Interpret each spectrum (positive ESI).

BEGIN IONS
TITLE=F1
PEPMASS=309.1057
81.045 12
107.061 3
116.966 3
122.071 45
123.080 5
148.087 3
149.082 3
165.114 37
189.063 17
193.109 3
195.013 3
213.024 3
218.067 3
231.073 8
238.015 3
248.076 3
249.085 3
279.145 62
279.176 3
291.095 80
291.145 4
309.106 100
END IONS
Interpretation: Neutral losses: H2O to 291.095. Low-mass fragments fit 122.071 C6H8N3+. Formula: undetermined. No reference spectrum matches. Eluted at 403 s.

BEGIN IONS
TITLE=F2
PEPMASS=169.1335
70.066 48 C4H8N+ (C5H9NO lost)
72.045 6 C3H6NO+ (C6H11N lost)
80.050 3
86.097 4 C5H12N+ (C4H5NO lost)
96.081 4
98.060 15 C5H8NO+ (C4H9N lost)
108.069 6
108.081 3
109.065 5 C7H9O+ (C2H8N2 lost)
109.076 28 C6H9N2+ (C3H8O lost)
121.076 25 C7H9N2+ (C2H8O lost)
122.084 4
123.044 3
123.092 5 C7H11N2+ (C2H6O lost)
125.071 13 C6H9N2O+ (C3H8 lost)
126.055 4
127.058 10
133.076 15
141.102 6 C7H13N2O+ (C2H4 lost)
141.139 3
151.087 100
169.133 13 precursor
END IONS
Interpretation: Best ion formula, uncertain: C9H17N2O+. Confidence 0.82. Eluted at 404 s.

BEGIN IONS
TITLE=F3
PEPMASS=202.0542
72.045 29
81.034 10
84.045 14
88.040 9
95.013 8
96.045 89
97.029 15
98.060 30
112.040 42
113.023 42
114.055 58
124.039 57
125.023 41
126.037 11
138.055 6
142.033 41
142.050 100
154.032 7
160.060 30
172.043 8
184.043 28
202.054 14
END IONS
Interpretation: Neutral losses: C2H4O2 to 142.033. Low-mass fragments fit 142.050 C6H8NO3+, 138.055 C7H8NO2+, 125.023 C6H5O3+, 124.039 C6H6NO2+, 114.055 C5H8NO2+, 113.023 C5H5O3+, 112.040 C5H6NO2+, 98.060 C5H8NO+, 97.029 C5H5O2+, 96.045 C5H6NO+, 95.013 C5H3O2+, 88.040 C3H6NO2+, 84.045 C4H6NO+, 81.034 C5H5O+. Formula: undetermined. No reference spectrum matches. Eluted at 405 s.

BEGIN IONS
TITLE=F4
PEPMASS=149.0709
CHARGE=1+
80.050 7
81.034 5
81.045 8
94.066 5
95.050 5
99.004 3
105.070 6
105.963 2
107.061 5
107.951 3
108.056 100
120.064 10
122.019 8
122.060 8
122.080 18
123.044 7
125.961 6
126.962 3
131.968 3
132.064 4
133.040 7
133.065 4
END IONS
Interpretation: Best ion formula, uncertain: C8H9N2O+. Eluted at 407 s.

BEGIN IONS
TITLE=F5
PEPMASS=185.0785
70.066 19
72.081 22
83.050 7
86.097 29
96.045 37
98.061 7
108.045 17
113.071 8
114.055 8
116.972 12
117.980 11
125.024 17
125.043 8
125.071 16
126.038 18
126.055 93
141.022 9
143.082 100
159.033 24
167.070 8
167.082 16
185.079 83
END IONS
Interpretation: Low-mass fragments fit 143.082 C6H11N2O2+, 126.055 C6H8NO2+, 125.071 C6H9N2O+, 125.024 C6H5O3+, 114.055 C5H8NO2+, 113.071 C5H9N2O+, 108.045 C6H6NO+. Formula: undetermined. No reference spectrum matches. Eluted at 408 s.

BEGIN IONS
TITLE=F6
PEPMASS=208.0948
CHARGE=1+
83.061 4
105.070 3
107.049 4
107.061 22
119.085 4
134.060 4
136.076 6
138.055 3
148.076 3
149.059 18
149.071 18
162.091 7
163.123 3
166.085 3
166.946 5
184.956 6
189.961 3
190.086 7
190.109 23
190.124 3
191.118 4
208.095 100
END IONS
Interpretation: Neutral losses: C2H2O to 166.085. Low-mass fragments fit 162.091 C10H12NO+, 138.055 C7H8NO2+, 136.076 C8H10NO+, 134.060 C8H8NO+, 119.085 C9H11+, 83.061 C4H7N2+. Possible markers: 136.076 (tyrosine immonium). Formula: undetermined. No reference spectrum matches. Eluted at 410 s.

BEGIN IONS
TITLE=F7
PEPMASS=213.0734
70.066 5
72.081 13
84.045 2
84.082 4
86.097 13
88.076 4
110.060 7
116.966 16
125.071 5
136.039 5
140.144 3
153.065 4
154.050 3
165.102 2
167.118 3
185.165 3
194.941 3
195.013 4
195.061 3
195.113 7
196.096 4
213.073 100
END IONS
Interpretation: Low-mass fragments fit 154.050 C7H8NO3+, 136.039 C7H6NO2+, 110.060 C6H8NO+, 84.045 C4H6NO+. Formula: undetermined. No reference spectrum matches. Eluted at 411 s.

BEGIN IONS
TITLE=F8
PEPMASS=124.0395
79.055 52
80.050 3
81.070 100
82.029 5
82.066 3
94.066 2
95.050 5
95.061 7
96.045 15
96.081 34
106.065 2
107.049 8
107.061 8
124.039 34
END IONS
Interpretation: Best ion formula, uncertain: C6H6NO2+. This scan alone may not settle the call. Much of the strong signal is not assigned to this ion. Eluted at 412 s.

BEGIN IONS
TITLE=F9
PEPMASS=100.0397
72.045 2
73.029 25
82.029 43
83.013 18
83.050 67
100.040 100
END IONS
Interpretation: Neutral losses: NH3 to 83.013, H2O to 82.029, HCN to 73.029. Low-mass fragments fit 83.013 C4H3O2+, 82.029 C4H4NO+. Formula: undetermined. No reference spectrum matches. Eluted at 413 s.

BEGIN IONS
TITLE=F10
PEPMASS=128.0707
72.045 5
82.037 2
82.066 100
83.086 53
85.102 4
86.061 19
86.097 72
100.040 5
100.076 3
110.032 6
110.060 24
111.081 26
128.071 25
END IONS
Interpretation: Ion C6H10NO2+, likely [M+H]+ of C6H9NO2; structure open. Eluted at 414 s.

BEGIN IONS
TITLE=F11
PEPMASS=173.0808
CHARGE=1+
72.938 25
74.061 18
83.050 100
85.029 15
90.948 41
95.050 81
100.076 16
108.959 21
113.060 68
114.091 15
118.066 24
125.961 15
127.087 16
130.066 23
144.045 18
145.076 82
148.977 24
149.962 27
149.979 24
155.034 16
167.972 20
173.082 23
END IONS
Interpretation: Neutral losses: C2H4O2 to 113.060. Low-mass fragments fit 145.076 C9H9N2+, 130.066 C9H8N+, 127.087 C6H11N2O+, 118.066 C8H8N+, 113.060 C6H9O2+, 100.076 C5H10NO+, 95.050 C6H7O+, 85.029 C4H5O2+, 83.050 C5H7O+. Possible markers: 130.066 (indole methylene). Formula: undetermined. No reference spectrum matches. Eluted at 416 s.

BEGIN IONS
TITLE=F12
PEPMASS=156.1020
71.050 75 C4H7O+ (C4H7NO lost)
72.082 17 C4H10N+ (C4H4O2 lost)
83.086 28 C6H11+ (C2H3NO2 lost)
86.061 22 C4H8NO+ (C4H6O lost)
93.070 79 C7H9+ (CH5NO2 lost)
94.066 36 C6H8N+ (C2H6O2 lost)
95.086 17 C7H11+ (CH3NO2 lost)
96.045 28 C5H6NO+ (C3H8O lost)
96.081 18 C6H10N+ (C2H4O2 lost)
97.065 30 C6H9O+ (C2H5NO lost)
110.061 20 C6H8NO+ (C2H6O lost)
110.097 14 C7H12N+ (CH2O2 lost)
111.081 71 C7H11O+ (CH3NO lost)
112.076 14 C6H10NO+ (C2H4O lost)
114.055 52 C5H8NO2+ (C3H6 lost)
114.092 25 C6H12NO+ (C2H2O lost)
128.107 26 C7H14NO+ (CO lost)
138.055 31
138.091 19 C8H12NO+ (H2O lost)
139.075 34 C8H11O2+ (NH3 lost)
141.042 56
156.102 100 precursor
END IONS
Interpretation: Ion C8H14NO2+, likely [M+H]+ of C8H13NO2; structure open. Confidence 0.79. Eluted at 416 s.

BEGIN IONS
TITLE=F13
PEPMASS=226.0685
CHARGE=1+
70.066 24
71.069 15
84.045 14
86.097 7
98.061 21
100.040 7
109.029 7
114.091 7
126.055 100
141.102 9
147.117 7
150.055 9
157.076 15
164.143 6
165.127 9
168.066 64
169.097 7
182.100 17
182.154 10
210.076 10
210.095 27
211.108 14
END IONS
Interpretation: Low-mass fragments fit 126.055 C6H8NO2+, 114.091 C6H12NO+, 100.040 C4H6NO2+, 98.061 C5H8NO+, 86.097 C5H12N+. Formula: undetermined. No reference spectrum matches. Eluted at 416 s.

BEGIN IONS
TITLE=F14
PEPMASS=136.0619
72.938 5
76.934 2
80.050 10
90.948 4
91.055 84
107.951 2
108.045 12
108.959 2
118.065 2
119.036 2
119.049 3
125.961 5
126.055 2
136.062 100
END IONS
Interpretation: Ion formula C5H6N5+; adduct and structure open. Eluted at 417 s.

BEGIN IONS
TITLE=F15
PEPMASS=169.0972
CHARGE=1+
70.066 43 C4H8N+ (C4H5NO2 lost)
72.045 4 C3H6NO+ (C5H7NO lost)
86.097 5 C5H12N+ (C3HNO2 lost)
98.061 14 C5H8NO+ (C3H5NO lost)
108.069 5
109.065 4 C7H9O+ (CH4N2O lost)
109.076 25 C6H9N2+ (C2H4O2 lost)
111.044 3 C6H7O2+ (C2H6N2 lost)
121.076 18 C7H9N2+ (CH4O2 lost)
122.084 3
123.044 13 C7H7O2+ (CH6N2 lost)
123.092 5 C7H11N2+ (CH2O2 lost)
125.071 12 C6H9N2O+ (C2H4O lost)
126.055 4 C6H8NO2+ (C2H5N lost)
127.059 10
133.029 14
133.076 10 C8H9N2+ (2 H2O lost)
141.102 5 C7H13N2O+ (CO lost)
141.139 3
151.039 8
151.087 77 C8H11N2O+ (H2O lost)
169.097 100 precursor
END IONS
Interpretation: Ion C8H13N2O2+, likely [M+H]+ of C8H12N2O2; structure open. Confidence 0.70. Eluted at 417 s.
Possible structures for C8H12N2O2 [M+H]+ (probability): Cyclo(-Ala-Pro), CC1N=C(O)C2CCCN2C1=O 0.54; N-ethenyl-N-[2-[ethenyl(formyl)amino]ethyl]formamide, C=CN(C=O)CCN(C=C)C=O 0.03; 3-[2-[[(Z)-3-oxoprop-1-enyl]amino]ethylamino]prop-2-enal, O=CC=CNCCNC=CC=O 0.03; something else 0.40

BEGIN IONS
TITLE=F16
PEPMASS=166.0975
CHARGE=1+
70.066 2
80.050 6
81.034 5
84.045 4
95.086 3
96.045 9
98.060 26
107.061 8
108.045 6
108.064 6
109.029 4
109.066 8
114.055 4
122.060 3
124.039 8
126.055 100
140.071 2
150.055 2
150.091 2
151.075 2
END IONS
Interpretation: Low-mass fragments fit 108.045 C6H6NO+, 107.061 C6H7N2+, 98.060 C5H8NO+, 96.045 C5H6NO+, 81.034 C5H5O+. Formula: undetermined. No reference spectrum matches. Eluted at 418 s.

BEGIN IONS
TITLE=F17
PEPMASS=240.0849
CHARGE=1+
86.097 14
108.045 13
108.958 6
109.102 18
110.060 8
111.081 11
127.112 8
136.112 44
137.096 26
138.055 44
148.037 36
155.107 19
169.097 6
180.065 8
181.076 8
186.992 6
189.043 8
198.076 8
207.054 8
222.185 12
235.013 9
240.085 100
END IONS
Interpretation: Neutral losses: C2H4O2 to 180.065. Low-mass fragments fit 138.055 C7H8NO2+, 137.096 C9H13O+, 136.112 C9H14N+, 111.081 C7H11O+, 110.060 C6H8NO+, 86.097 C5H12N+. Possible markers: 86.097 (leucine or isoleucine immonium). Formula: undetermined. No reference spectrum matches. Eluted at 418 s.

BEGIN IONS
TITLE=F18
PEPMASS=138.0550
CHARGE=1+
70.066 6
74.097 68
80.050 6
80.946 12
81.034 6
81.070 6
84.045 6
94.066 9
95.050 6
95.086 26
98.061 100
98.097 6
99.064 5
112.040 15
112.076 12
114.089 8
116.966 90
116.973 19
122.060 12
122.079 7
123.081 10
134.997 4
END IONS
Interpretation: Ion formula C7H8NO2+; adduct and structure open. Much of the strong signal is not assigned to this ion. Eluted at 419 s.

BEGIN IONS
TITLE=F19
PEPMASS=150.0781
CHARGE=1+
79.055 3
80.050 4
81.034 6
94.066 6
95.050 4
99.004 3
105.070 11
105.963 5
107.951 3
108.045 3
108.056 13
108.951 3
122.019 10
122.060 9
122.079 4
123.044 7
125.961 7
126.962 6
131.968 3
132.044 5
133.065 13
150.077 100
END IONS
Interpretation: Low-mass fragments fit 122.060 C7H8NO+, 108.056 C5H6N3+, 108.045 C6H6NO+, 105.070 C8H9+, 95.050 C6H7O+, 94.066 C6H8N+, 81.034 C5H5O+, 80.050 C5H6N+. Formula: undetermined. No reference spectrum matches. Eluted at 419 s.

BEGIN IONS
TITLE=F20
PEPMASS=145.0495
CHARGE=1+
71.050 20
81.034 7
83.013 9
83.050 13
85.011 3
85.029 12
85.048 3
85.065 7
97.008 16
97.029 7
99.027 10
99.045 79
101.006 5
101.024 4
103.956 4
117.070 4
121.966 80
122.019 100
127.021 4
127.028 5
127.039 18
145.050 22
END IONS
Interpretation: Ion formula C6H9O4+; adduct and structure open. Much of the strong signal is not assigned to this ion. Eluted at 421 s.

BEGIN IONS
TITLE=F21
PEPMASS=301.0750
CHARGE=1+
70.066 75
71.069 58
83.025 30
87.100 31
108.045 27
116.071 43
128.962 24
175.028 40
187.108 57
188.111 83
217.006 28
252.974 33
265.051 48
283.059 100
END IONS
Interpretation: Low-mass fragments fit 108.045 C6H6NO+. Formula: undetermined. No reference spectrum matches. Eluted at 421 s.

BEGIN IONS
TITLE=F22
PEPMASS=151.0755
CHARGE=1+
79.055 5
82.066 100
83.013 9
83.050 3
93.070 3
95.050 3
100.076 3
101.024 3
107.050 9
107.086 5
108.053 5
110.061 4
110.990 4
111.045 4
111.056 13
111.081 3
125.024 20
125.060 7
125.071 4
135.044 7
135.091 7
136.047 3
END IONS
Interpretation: Best ion formula, uncertain: C9H11O2+. Much of the strong signal is not assigned to this ion. Eluted at 424 s.

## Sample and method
Species: Streptomyces sp. 11-1-2
Acquired on: Q Exactive
Genotype: wild type
Time: 14 days
Material: agar culture ethyl acetate extract
Medium: yeast extract-malt extract-starch agar
Strain: 11-1-2
Title: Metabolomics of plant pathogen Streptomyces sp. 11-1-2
Tags: Streptomyces, Phytotoxin, Plant pathogen, metabolomics
